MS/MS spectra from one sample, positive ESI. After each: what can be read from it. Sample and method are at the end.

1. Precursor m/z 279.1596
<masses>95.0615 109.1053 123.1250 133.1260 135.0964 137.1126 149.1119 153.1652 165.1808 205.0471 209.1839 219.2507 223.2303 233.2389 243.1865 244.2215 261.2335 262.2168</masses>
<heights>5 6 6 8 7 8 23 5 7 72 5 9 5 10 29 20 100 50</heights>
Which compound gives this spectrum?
Ion formula C16H23O4+; adduct and structure open. This scan alone may not settle the call. Much of the strong signal is not assigned to this ion. Observed at 210 s.

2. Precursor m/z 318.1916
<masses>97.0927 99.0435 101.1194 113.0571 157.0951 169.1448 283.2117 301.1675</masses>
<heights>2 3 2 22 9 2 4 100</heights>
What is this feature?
Ion formula probably C15H28NO6+. This scan alone may not settle the call. Estimated probability 0.80. Observed at 222 s.
Peaks:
301.1675: C15H25O6+ loss of NH3

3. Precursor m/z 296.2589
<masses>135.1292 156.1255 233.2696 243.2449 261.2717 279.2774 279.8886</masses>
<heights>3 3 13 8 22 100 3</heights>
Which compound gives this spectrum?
Ion formula C18H34NO2+; adduct and structure open. This scan alone may not settle the call. Much of the strong signal is not assigned to this ion. Observed at 226 s.

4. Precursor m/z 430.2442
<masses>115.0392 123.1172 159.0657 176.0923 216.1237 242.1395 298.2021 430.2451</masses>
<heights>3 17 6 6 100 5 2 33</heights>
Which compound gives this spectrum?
[M+H]+ of C21H35NO8, probably COC(=O)CCC(=O)OCCN1C(C)(C)CC(OC(=O)CCC(=O)OC)CC1(C)C. Estimated probability 0.77. Observed at 231 s.
Ranked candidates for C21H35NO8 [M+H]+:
COC(=O)CCC(=O)OCCN1C(C)(C)CC(OC(=O)CCC(=O)OC)CC1(C)C, p=0.77
something else, p=0.23
Peaks:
430.2451: C21H36NO8+ precursor
242.1395: C12H20NO4+
216.1237: C10H18NO4+
176.0923: C7H14NO4+
159.0657: C7H11O4+
123.1172: C9H15+

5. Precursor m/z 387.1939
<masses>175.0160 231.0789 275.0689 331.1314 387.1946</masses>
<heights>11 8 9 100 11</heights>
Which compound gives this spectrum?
Mass differences fit C4H8 to 331.1314. Candidate ion formulas, none certain: C19H32O6P+ (score 0.38, explains 100%). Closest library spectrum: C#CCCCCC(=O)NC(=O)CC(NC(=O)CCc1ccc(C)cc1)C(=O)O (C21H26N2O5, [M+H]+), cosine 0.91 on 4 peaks; too weak to name it. Observed at 234 s.

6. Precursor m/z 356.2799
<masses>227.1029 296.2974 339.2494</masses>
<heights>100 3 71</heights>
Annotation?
Ion formula C20H38NO4+; adduct and structure open. This scan alone may not settle the call. Observed at 239 s.

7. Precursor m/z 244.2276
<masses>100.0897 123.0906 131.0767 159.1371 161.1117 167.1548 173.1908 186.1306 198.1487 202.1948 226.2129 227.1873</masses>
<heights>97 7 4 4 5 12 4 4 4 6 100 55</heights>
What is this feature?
Ion formula probably C14H30NO2+. Observed at 242 s.

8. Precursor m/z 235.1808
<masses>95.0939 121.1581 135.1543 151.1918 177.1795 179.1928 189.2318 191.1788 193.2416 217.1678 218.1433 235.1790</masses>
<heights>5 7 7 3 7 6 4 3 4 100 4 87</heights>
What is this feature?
Ion formula probably C14H23N2O+. This scan alone may not settle the call. Observed at 252 s.

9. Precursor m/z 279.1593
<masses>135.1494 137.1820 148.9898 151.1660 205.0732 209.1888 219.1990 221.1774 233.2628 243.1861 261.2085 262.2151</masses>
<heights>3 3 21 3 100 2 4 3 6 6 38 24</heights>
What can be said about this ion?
Ion formula C16H23O4+; adduct and structure open. This scan alone may not settle the call. Much of the strong signal is not assigned to this ion. Observed at 253 s.

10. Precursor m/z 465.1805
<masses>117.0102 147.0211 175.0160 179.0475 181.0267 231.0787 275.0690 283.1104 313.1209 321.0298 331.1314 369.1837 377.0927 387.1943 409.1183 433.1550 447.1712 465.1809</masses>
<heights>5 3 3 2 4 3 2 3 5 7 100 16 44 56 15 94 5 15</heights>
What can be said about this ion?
Mass differences fit CH4O to 433.1550, C4H8 to 409.1183. Candidate ion formulas, none certain: C20H35O8P2+ (score 0.41, explains 100%). Observed at 254 s.

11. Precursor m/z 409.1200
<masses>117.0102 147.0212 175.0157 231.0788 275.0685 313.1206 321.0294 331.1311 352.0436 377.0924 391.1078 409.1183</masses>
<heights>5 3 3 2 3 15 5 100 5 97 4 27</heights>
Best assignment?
Likely metal adduct ion. Estimated probability 0.80. Observed at 258 s.

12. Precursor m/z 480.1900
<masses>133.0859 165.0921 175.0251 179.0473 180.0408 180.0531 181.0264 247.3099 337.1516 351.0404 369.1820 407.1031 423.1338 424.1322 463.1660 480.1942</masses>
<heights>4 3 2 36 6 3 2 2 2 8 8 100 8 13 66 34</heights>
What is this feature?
Mass differences fit NH3 to 463.1660. Candidate ion formulas, none certain: C29H26N3O4+ (score 0.27, explains 82%); C24H31N3NaO4S+ (score 0.09, explains 88%). Observed at 262 s.

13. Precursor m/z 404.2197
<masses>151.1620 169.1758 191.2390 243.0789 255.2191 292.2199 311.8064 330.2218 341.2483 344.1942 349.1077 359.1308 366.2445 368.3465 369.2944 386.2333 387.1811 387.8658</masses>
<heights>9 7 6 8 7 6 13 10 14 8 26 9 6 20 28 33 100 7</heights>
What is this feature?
Ion formula probably C22H26N7O+. This scan alone may not settle the call. Observed at 275 s.

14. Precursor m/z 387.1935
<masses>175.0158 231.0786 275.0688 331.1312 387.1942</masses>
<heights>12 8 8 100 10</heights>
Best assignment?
Ion formula probably C22H23N6O+. Another ion of the same compound would help confirm this. Estimated probability 0.59. Observed at 276 s.
Peaks:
387.1942: C22H23N6O+ precursor
331.1312: C18H15N6O+ loss of C4H8

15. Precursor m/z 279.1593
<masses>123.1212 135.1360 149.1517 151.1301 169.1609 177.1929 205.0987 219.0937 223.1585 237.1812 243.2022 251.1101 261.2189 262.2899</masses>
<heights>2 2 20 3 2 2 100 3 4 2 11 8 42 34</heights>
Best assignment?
Ion formula C16H23O4+; adduct and structure open. This scan alone may not settle the call. Much of the strong signal is not assigned to this ion. Observed at 279 s.

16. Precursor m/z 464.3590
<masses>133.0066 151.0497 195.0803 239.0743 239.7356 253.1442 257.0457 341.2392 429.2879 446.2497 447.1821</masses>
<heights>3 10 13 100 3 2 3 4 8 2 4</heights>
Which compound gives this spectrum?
Ion formula probably C24H50NO7+. This scan alone may not settle the call. Observed at 284 s.

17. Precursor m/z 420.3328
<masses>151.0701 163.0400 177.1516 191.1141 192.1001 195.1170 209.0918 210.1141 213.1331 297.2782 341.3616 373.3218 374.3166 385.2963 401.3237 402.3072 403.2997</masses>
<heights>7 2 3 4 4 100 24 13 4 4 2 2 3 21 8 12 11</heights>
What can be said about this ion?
Mass differences fit H2O + NH3 to 385.2963. Candidate ion formulas, none certain: C22H46NO6+ (score 0.31, explains 56%). Observed at 294 s.

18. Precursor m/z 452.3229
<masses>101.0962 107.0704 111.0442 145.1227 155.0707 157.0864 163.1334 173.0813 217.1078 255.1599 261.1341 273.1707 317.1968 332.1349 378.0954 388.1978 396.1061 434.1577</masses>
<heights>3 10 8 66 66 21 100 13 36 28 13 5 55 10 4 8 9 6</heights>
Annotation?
[M+NH4]+ of C22H42O8, probably Bis[2-(2-butoxyethoxy)ethyl] hexandioate, CCCCOCCOCCOC(=O)CCCCC(=O)OCCOCCOCCCC. Estimated probability 0.72. Observed at 294 s.
Ranked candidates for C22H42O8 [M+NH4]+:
Bis[2-(2-butoxyethoxy)ethyl] hexandioate, CCCCOCCOCCOC(=O)CCCCC(=O)OCCOCCOCCCC, p=0.72
bis[2-[2-(2-methylpropoxy)ethoxy]ethyl] hexanedioate, CC(C)COCCOCCOC(=O)CCCCC(=O)OCCOCCOCC(C)C, p=0.07
bis[2-(2-butoxyethoxy)ethyl] 3-methylpentanedioate, CCCCOCCOCCOC(=O)CC(C)CC(=O)OCCOCCOCCCC, p=0.03
something else, p=0.18
Peaks:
217.1078: C10H17O5+
173.0813: C8H13O4+
163.1334: C8H19O3+
157.0864: C8H13O3+
155.0707: C8H11O3+
145.1227: C8H17O2+
111.0442: C6H7O2+
107.0704: C4H11O3+

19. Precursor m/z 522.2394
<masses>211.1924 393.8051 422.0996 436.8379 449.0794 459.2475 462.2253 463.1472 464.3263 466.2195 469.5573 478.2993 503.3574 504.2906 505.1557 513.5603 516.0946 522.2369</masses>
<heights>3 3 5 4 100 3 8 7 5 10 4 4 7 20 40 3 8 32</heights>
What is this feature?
Ion formula probably C32H32N3O4+. This scan alone may not settle the call. Much of the strong signal is not assigned to this ion. Observed at 300 s.

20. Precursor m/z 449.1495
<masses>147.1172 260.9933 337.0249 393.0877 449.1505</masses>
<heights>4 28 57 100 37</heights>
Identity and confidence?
Mass differences fit C4H8 to 393.0877. Candidate ion formulas, none certain: C20H25N4O6S+ (score 0.17, explains 100%). Observed at 302 s.

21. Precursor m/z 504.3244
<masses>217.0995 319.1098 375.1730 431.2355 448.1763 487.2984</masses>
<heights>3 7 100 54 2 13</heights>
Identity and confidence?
[M+NH4]+ of C29H43O4P; best candidate, uncertain: CC(C)(C)c1cc2c(c(C(C)(C)C)c1)OP(=O)(O)Oc1c(cc(C(C)(C)C)cc1C(C)(C)C)C2. Estimated probability 0.62. Observed at 304 s.
Ranked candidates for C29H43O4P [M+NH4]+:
CC(C)(C)c1cc2c(c(C(C)(C)C)c1)OP(=O)(O)Oc1c(cc(C(C)(C)C)cc1C(C)(C)C)C2, p=0.62
something else, p=0.38
Peaks:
487.2984: C29H44O4P+ loss of NH3
431.2355: C25H36O4P+ loss of C4H11N
375.1730: C21H28O4P+
319.1098: C17H20O4P+

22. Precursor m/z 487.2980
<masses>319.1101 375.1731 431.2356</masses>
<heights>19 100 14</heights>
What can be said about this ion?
[M+H]+ of C29H43O4P; best candidate, uncertain: CC(C)(C)c1cc2c(c(C(C)(C)C)c1)OP(=O)(O)Oc1c(cc(C(C)(C)C)cc1C(C)(C)C)C2. Estimated probability 0.54. Observed at 305 s.
Ranked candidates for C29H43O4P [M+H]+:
CC(C)(C)c1cc2c(c(C(C)(C)C)c1)OP(=O)(O)Oc1c(cc(C(C)(C)C)cc1C(C)(C)C)C2, p=0.54
CC(C)(C)c1ccc2c(C(C)(C)C)c1Cc1c(C(C)(C)C)ccc(c1C(C)(C)C)OP(=O)(O)O2, p=0.04
COP1(=O)Oc2c(cc(C(C)(C)C)cc2C(C)(C)C)-c2cc(C(C)(C)C)cc(C(C)(C)C)c2O1, p=0.04
CC(C)(C)c1cc2c(c(C(C)(C)C)c1)Cc1c(cc(C(C)(C)C)cc1C(C)(C)C)OP(=O)(O)O2, p=0.04
something else, p=0.34
Peaks:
431.2356: C25H36O4P+ loss of C4H8
375.1731: C21H28O4P+
319.1101: C17H20O4P+

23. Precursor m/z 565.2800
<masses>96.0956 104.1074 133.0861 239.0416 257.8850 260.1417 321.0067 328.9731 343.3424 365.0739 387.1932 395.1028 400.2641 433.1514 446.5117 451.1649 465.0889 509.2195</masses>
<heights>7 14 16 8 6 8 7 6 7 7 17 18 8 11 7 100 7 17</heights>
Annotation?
Mass differences fit C4H8 to 509.2195. Small ions: 104.1074 C5H14NO+. Observed at 307 s.

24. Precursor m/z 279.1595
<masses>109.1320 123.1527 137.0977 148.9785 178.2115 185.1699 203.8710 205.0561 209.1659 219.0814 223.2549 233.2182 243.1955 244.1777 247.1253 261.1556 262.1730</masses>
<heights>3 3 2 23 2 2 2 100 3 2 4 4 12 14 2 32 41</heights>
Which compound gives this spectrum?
Ion formula C16H23O4+; adduct and structure open. This scan alone may not settle the call. Much of the strong signal is not assigned to this ion. Observed at 310 s.

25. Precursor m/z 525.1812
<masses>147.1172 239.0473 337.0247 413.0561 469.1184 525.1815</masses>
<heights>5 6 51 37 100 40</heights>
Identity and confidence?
Ion formula probably C25H35O8P2+. Estimated probability 0.67. Observed at 310 s.
Ranked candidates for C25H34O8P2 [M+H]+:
CC(C)(C)c1ccc(OP2(=O)OCC3(COP(=O)(Oc4ccccc4)OC3)CO2)c(C(C)(C)C)c1 (in silico), p=0.13
something else, p=0.87
Peaks:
525.1815: C25H35O8P2+ precursor
469.1184: C21H27O8P2+ loss of C4H8
413.0561: C17H19O8P2+
337.0247: C11H15O8P2+
239.0473: C11H12O4P+
147.1172: C11H15+

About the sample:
Mass spectrometer: LTQ Velos ETD
Study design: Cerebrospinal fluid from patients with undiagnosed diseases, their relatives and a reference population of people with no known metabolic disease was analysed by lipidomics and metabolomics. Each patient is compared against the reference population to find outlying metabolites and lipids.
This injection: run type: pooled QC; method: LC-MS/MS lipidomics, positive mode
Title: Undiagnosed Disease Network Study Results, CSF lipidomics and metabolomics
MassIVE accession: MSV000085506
